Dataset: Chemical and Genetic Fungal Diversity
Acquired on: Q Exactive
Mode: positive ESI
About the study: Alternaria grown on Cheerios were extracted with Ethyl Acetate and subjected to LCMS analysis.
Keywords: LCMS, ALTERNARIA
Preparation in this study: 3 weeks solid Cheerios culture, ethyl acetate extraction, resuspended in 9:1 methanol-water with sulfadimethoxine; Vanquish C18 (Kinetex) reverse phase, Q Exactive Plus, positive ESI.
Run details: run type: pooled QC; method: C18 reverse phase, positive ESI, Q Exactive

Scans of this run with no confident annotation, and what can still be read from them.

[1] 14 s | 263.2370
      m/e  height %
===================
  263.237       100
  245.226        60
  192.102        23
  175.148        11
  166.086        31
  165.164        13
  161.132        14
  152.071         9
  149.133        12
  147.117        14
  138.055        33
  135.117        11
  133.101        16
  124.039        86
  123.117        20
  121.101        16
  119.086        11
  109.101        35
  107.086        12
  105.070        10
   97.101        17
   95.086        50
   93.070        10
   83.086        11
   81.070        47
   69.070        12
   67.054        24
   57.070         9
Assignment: Ion formula C18H31O+; adduct and structure open. Estimated probability 1.00.
Fragment ions: m/z 57.070 C4H9+ | m/z 67.054 C5H7+ | m/z 69.070 C5H9+ | m/z 81.070 C6H9+ | m/z 83.086 C6H11+ | m/z 93.070 C7H9+ | m/z 95.086 C7H11+ | m/z 97.101 C7H13+ | m/z 105.070 C8H9+ | m/z 107.086 C8H11+ | m/z 109.101 C8H13+ | m/z 119.086 C9H11+ | m/z 121.101 C9H13+ | m/z 123.117 C9H15+ | m/z 133.101 C10H13+ | m/z 135.117 C10H15+ | m/z 147.117 C11H15+ | m/z 149.133 C11H17+ | m/z 161.132 C12H17+ | m/z 165.164 C12H21+ (C6H10O lost) | m/z 175.148 C13H19+ (C5H12O lost) | m/z 245.226 C18H29+ (H2O lost) | m/z 263.237 C18H31O+ (precursor)

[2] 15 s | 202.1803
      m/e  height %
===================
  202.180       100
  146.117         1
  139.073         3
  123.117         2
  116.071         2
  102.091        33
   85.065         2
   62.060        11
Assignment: [M+H]+ of C11H23NO2, probably 4-Hydroxy-1-(2-hydroxyethyl)-2,2,6,6-tetramethylpiperidine, CC1(C)CC(O)CC(C)(C)N1CCO. Likely class: Piperidines. Estimated probability 0.77.
Fragment ions: m/z 62.060 C2H8NO+ | m/z 85.065 C5H9O+ | m/z 102.091 C5H12NO+ | m/z 116.071 C5H10NO2+ (C6H14 lost) | m/z 123.117 C9H15+ (C2H9NO2 lost) | m/z 146.117 C7H16NO2+ (C4H8 lost) | m/z 202.180 C11H24NO2+ (precursor)
Chance of each structure for C11H23NO2 [M+H]+: 4-Hydroxy-1-(2-hydroxyethyl)-2,2,6,6-tetramethylpiperidine, CC1(C)CC(O)CC(C)(C)N1CCO: 77% | 1-(2-hydroxyethyl)-2,2,5,6-tetramethylpiperidin-4-ol, CC1C(O)CC(C)(C)N(CCO)C1C: 4% | 1-(2-hydroxyethyl)-2,2,5,5-tetramethylpiperidin-4-ol, CC1(C)CN(CCO)C(C)(C)CC1O: 4% | none of these: 15%

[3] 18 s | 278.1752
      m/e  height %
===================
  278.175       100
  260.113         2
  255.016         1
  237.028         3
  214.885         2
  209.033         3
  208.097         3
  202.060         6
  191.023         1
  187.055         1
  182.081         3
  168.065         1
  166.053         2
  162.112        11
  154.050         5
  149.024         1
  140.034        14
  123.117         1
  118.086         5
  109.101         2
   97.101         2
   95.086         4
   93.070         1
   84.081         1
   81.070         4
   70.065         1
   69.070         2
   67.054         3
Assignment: Best ion formula, uncertain: C16H24NO3+. Estimated probability 0.88.
Fragment ions: m/z 67.054 C5H7+ | m/z 69.070 C5H9+ | m/z 70.065 C4H8N+ | m/z 81.070 C6H9+ | m/z 84.081 C5H10N+ | m/z 93.070 C7H9+ | m/z 95.086 C7H11+ | m/z 97.101 C7H13+ | m/z 109.101 C8H13+ | m/z 118.086 C5H12NO2+ | m/z 123.117 C9H15+ | m/z 140.034 C6H6NO3+ | m/z 149.024 C8H5O3+ | m/z 154.050 C7H8NO3+ | m/z 162.112 C7H16NO3+ | m/z 168.065 C8H10NO3+ | m/z 182.081 C9H12NO3+ (C7H12 lost) | m/z 208.097 C11H14NO3+ (C5H10 lost) | m/z 278.175 C16H24NO3+ (precursor)
Chance of each structure for C16H23NO3 [M+H]+: Cordypyridone B, C=CC1(C)CC(C)CC(C)C1c1c(O)ccn(O)c1=O: 32% | CC1CC(C)C2c3c(ccn(O)c3=O)OC(C)C2(C)C1: 7% | none of these: 61%

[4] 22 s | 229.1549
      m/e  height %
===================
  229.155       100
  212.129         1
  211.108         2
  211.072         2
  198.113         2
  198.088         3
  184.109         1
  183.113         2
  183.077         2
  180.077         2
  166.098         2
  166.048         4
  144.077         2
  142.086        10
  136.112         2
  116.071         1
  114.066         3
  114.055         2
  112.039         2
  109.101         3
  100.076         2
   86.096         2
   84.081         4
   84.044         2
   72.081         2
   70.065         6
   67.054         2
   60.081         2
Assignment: Best ion formula, uncertain: C11H21N2O3+. Estimated probability 0.59.
Fragment ions: m/z 60.081 C3H10N+ | m/z 67.054 C5H7+ | m/z 70.065 C4H8N+ | m/z 72.081 C4H10N+ | m/z 84.044 C4H6NO+ | m/z 84.081 C5H10N+ | m/z 86.096 C5H12N+ | m/z 100.076 C5H10NO+ | m/z 109.101 C8H13+ | m/z 112.039 C5H6NO2+ | m/z 114.055 C5H8NO2+ | m/z 116.071 C5H10NO2+ | m/z 136.112 C9H14N+ (C2H7NO3 lost) | m/z 142.086 C7H12NO2+ (C4H9NO lost) | m/z 183.113 C9H15N2O2+ (C2H6O lost) | m/z 198.113 C10H16NO3+ (CH5N lost) | m/z 212.129 C11H18NO3+ (NH3 lost) | m/z 229.155 C11H21N2O3+ (precursor)

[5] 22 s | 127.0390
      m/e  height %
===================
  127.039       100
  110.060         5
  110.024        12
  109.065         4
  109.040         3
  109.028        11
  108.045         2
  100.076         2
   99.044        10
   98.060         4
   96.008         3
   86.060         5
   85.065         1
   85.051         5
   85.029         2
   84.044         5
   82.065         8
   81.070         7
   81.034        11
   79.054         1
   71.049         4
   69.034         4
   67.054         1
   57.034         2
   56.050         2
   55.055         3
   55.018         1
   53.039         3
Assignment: Ion formula C6H7O3+; adduct and structure open.

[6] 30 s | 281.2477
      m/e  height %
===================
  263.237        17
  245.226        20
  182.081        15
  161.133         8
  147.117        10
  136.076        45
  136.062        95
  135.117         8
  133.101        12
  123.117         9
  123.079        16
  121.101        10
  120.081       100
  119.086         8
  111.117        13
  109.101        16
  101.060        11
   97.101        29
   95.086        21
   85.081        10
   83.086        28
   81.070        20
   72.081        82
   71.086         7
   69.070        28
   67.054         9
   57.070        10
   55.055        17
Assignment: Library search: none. No formula scored well. Neutral losses: H2O to 263.237, 2 H2O to 245.226. By mass alone: 135.117 C10H15+, 123.117 C9H15+, 121.101 C9H13+, 111.117 C8H15+, 109.101 C8H13+, 101.060 C5H9O2+, 97.101 C7H13+, 95.086 C7H11+, 83.086 C6H11+, 81.070 C6H9+, 72.081 C4H10N+, 71.086 C5H11+, 69.070 C5H9+, 67.054 C5H7+, 57.070 C4H9+, 55.055 C4H7+.

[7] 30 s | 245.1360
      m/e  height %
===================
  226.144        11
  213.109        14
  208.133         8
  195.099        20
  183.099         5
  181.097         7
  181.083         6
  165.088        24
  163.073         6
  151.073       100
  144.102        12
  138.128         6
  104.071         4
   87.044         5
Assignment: Best ion formula, uncertain: C8H17N6O3+. A better scan would help confirm this. Estimated probability 0.64.
Fragment ions: m/z 87.044 C4H7O2+ | m/z 104.071 C4H10NO2+ | m/z 163.073 C6H7N6+ (C2H10O3 lost) | m/z 165.088 C6H9N6+ (C2H8O3 lost) | m/z 181.083 C6H9N6O+ (C2H8O2 lost) | m/z 183.099 C6H11N6O+ (C2H6O2 lost) | m/z 195.099 C7H11N6O+ (CH6O2 lost) | m/z 213.109 C7H13N6O2+ (CH4O lost)
Chance of each structure for C8H16N6O3 [M+H]+: COCNc1nc(NCO)nc(NCOC)n1: 21% | COCN(COC)c1nc(N)nc(NCO)n1: 10% | none of these: 69%

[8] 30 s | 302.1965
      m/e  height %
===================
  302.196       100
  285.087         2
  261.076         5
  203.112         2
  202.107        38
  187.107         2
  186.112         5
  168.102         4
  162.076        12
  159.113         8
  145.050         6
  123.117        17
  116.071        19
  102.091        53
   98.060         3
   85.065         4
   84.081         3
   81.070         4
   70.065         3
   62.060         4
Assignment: Tentatively CC1(C)CC(O)CC(C)(C)N1CCOC(=O)CCC(=O)O or a related isomer (C15H27NO5, [M+H]+). Estimated probability 0.51.
Fragment ions: m/z 62.060 C2H8NO+ | m/z 70.065 C4H8N+ | m/z 81.070 C6H9+ | m/z 84.081 C5H10N+ | m/z 85.065 C5H9O+ | m/z 98.060 C5H8NO+ | m/z 102.091 C5H12NO+ | m/z 116.071 C5H10NO2+ | m/z 123.117 C9H15+ | m/z 145.050 C6H9O4+ | m/z 162.076 C6H12NO4+ | m/z 168.102 C9H14NO2+ | m/z 186.112 C9H16NO3+ | m/z 202.107 C9H16NO4+ | m/z 302.196 C15H28NO5+ (precursor)
Chance of each structure for C15H27NO5 [M+H]+: CC1(C)CC(O)CC(C)(C)N1CCOC(=O)CCC(=O)O: 35% | CC1(C)CC(OC(=O)CCC(=O)O)CC(C)(C)N1CCO: 5% | CC1(C)CC(O)CC(C)(C)N1CCOC(=O)CCOC=O: 3% | none of these: 57%

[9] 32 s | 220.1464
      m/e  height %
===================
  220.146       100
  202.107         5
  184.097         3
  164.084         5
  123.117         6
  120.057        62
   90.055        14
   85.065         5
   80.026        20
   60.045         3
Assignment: Ion C11H23ClNO+, likely [M+H]+ of C11H22ClNO; structure open. Estimated probability 0.79.
Fragment ions: m/z 60.045 C2H6NO+ | m/z 80.026 C2H7ClN+ | m/z 85.065 C5H9O+ | m/z 120.057 C5H11ClN+ | m/z 123.117 C9H15+ (C2H8ClNO lost) | m/z 164.084 C7H15ClNO+ (C4H8 lost) | m/z 220.146 C11H23ClNO+ (precursor)
Chance of each structure for C11H22ClNO [M+H]+: CC1(C)CC(O)CC(C)(C)N1CCCl (in silico): 18% | none of these: 82%

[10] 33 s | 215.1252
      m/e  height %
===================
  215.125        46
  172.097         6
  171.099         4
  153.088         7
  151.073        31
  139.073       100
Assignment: Tentatively 2-N,4-N-bis(methoxymethyl)-1,3,5-triazine-2,4,6-triamine, COCNc1nc(N)nc(NCOC)n1 (C7H14N6O2, [M+H]+). Estimated probability 0.67.
Chance of each structure for C7H14N6O2 [M+H]+: 2-N,4-N-bis(methoxymethyl)-1,3,5-triazine-2,4,6-triamine, COCNc1nc(N)nc(NCOC)n1: 67% | 2-N,2-N-bis(methoxymethyl)-1,3,5-triazine-2,4,6-triamine, COCN(COC)c1nc(N)nc(N)n1: 10% | none of these: 23%

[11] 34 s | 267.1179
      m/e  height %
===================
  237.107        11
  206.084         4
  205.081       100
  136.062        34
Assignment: Ion C8H16N6NaO3+, likely [M+Na]+ of C8H16N6O3; structure open. Estimated probability 0.78.
Fragment ions: m/z 136.062 C5H6N5+ | m/z 205.081 C6H10N6NaO+ (C2H6O2 lost) | m/z 237.107 C7H14N6NaO2+ (CH2O lost)
Chance of each structure for C8H16N6O3 [M+Na]+: COCN(COC)c1nc(N)nc(NCO)n1: 47% | COCNc1nc(NCO)nc(NCOC)n1: 10% | COCNc1nc(N)nc(N(CO)COC)n1: 5% | none of these: 38%

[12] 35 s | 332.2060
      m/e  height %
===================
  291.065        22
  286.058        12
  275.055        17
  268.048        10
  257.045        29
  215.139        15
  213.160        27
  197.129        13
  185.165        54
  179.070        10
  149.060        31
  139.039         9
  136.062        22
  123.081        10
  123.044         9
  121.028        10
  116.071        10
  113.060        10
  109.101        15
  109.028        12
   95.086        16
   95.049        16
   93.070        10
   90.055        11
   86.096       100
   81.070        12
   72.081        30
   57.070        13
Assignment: Best ion formula, uncertain: C16H30NO6+. A better scan would help confirm this. Estimated probability 0.75.
Fragment ions: m/z 57.070 C4H9+ | m/z 81.070 C6H9+ | m/z 93.070 C7H9+ | m/z 95.049 C6H7O+ | m/z 95.086 C7H11+ | m/z 109.028 C6H5O2+ | m/z 109.101 C8H13+ | m/z 113.060 C6H9O2+ | m/z 121.028 C7H5O2+ | m/z 123.044 C7H7O2+ | m/z 123.081 C8H11O+ | m/z 139.039 C7H7O3+ | m/z 149.060 C9H9O2+ | m/z 179.070 C10H11O3+

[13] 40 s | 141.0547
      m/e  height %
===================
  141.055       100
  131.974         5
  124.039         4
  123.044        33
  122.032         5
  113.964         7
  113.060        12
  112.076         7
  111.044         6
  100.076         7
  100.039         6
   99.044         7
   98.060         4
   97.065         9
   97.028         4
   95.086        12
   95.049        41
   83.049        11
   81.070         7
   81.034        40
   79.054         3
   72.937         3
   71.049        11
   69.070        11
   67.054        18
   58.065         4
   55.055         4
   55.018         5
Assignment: Ion C7H9O3+, likely [M+H]+ of C7H8O3; structure open. Estimated probability 0.72.
Fragment ions: m/z 55.018 C3H3O+ (C4H6O2 lost) | m/z 55.055 C4H7+ (C3H2O3 lost) | m/z 67.054 C5H7+ (C2H2O3 lost) | m/z 69.070 C5H9+ (C2O3 lost) | m/z 71.049 C4H7O+ (C3H2O2 lost) | m/z 79.054 C6H7+ (CH2O3 lost) | m/z 81.034 C5H5O+ (C2H4O2 lost) | m/z 83.049 C5H7O+ (C2H2O2 lost) | m/z 95.049 C6H7O+ (CH2O2 lost) | m/z 97.028 C5H5O2+ (C2H4O lost) | m/z 97.065 C6H9O+ (CO2 lost) | m/z 99.044 C5H7O2+ (C2H2O lost) | m/z 111.044 C6H7O2+ (CH2O lost) | m/z 113.060 C6H9O2+ (CO lost) | m/z 123.044 C7H7O2+ (H2O lost) | m/z 141.055 C7H9O3+ (precursor)

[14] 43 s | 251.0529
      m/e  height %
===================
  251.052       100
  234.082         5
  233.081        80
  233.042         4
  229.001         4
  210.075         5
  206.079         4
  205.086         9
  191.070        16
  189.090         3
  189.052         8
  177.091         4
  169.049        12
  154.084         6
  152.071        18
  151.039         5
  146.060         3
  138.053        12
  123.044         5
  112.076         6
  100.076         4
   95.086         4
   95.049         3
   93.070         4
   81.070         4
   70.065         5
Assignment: Ion C10H12NaO6+, likely [M+Na]+ of C10H12O6; structure open.

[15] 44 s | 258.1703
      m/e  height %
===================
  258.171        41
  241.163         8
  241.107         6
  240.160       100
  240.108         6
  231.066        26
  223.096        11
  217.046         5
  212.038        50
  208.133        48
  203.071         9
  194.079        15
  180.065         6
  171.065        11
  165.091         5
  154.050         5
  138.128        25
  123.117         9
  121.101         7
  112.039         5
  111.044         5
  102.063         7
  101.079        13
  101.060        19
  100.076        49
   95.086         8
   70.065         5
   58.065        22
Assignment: Ion formula C13H24NO4+; adduct and structure open. A better scan would help confirm this. Estimated probability 0.92.
Fragment ions: m/z 58.065 C3H8N+ | m/z 70.065 C4H8N+ | m/z 95.086 C7H11+ | m/z 100.076 C5H10NO+ | m/z 101.060 C5H9O2+ | m/z 111.044 C6H7O2+ | m/z 112.039 C5H6NO2+ | m/z 121.101 C9H13+ | m/z 123.117 C9H15+ | m/z 138.128 C9H16N+ | m/z 165.091 C10H13O2+ (C3H11NO2 lost) | m/z 171.065 C8H11O4+ (C5H13N lost) | m/z 208.133 C12H18NO2+ (CH6O2 lost) | m/z 240.160 C13H22NO3+ (H2O lost) | m/z 258.171 C13H24NO4+ (precursor)

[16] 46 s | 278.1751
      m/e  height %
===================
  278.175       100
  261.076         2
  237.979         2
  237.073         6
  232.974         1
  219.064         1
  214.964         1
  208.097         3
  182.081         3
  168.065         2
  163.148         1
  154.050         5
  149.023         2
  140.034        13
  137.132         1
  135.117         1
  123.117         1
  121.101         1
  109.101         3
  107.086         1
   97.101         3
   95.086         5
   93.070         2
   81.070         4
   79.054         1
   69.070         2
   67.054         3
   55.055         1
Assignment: Ion C16H24NO3+, likely [M+H]+ of C16H23NO3; structure open. Estimated probability 0.87.
Fragment ions: m/z 55.055 C4H7+ | m/z 67.054 C5H7+ | m/z 69.070 C5H9+ | m/z 79.054 C6H7+ | m/z 81.070 C6H9+ | m/z 93.070 C7H9+ | m/z 95.086 C7H11+ | m/z 97.101 C7H13+ | m/z 107.086 C8H11+ | m/z 109.101 C8H13+ | m/z 121.101 C9H13+ | m/z 123.117 C9H15+ | m/z 135.117 C10H15+ | m/z 137.132 C10H17+ | m/z 140.034 C6H6NO3+ | m/z 149.023 C8H5O3+ | m/z 154.050 C7H8NO3+ | m/z 163.148 C12H19+ | m/z 168.065 C8H10NO3+ | m/z 182.081 C9H12NO3+ (C7H12 lost) | m/z 208.097 C11H14NO3+ (C5H10 lost) | m/z 278.175 C16H24NO3+ (precursor)
Chance of each structure for C16H23NO3 [M+H]+: Cordypyridone B, C=CC1(C)CC(C)CC(C)C1c1c(O)ccn(O)c1=O: 33% | CC1CC(C)C2c3c(ccn(O)c3=O)OC(C)C2(C)C1: 16% | C=CCC1CC(C)CC(C)C1c1c(O)ccn(O)c1=O: 12% | Hypocrellutin A, CC1CC(C)C2c3c(ccn(O)c3=O)OC(C)(C1)C2C: 10% | none of these: 29%

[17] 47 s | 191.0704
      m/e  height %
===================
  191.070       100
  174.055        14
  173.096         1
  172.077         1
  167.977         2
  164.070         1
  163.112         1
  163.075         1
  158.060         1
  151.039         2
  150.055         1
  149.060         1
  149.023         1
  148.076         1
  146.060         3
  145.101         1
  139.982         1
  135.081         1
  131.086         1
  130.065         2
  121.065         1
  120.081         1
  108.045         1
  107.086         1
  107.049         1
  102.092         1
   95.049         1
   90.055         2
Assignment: Likely calcium adduct ion: CaC5H15N2O3+. Estimated probability 0.60.

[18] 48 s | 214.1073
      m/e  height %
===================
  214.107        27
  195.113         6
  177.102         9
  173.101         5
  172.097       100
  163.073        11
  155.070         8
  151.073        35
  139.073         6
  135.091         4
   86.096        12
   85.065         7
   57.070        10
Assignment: Ion C10H16NO4+, likely [M+H]+ of C10H15NO4; structure open. Estimated probability 0.84.
Fragment ions: m/z 57.070 C4H9+ | m/z 85.065 C5H9O+ | m/z 86.096 C5H12N+ | m/z 155.070 C8H11O3+ (C2H5NO lost) | m/z 172.097 C8H14NO3+ (C2H2O lost) | m/z 214.107 C10H16NO4+ (precursor)

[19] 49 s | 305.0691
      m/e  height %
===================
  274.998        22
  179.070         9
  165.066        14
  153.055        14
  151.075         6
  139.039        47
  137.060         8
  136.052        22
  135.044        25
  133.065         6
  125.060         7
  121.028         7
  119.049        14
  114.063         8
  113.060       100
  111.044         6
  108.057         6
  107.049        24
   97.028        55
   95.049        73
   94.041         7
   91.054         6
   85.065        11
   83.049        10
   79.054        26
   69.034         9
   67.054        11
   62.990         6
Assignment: Ion C12H17O7S+, likely [M+H]+ of C12H16O7S; structure open. This ion alone may not settle the call. Estimated probability 0.78.
Fragment ions: m/z 62.990 CH3OS+ | m/z 67.054 C5H7+ | m/z 69.034 C4H5O+ | m/z 79.054 C6H7+ | m/z 83.049 C5H7O+ | m/z 85.065 C5H9O+ | m/z 91.054 C7H7+ | m/z 95.049 C6H7O+ | m/z 97.028 C5H5O2+ | m/z 107.049 C7H7O+ | m/z 111.044 C6H7O2+ | m/z 113.060 C6H9O2+ | m/z 119.049 C8H7O+ | m/z 121.028 C7H5O2+ | m/z 125.060 C7H9O2+ | m/z 133.065 C9H9O+ | m/z 135.044 C8H7O2+ | m/z 136.052 C8H8O2+• | m/z 137.060 C8H9O2+ | m/z 139.039 C7H7O3+ | m/z 151.075 C9H11O2+ | m/z 153.055 C8H9O3+ | m/z 179.070 C10H11O3+
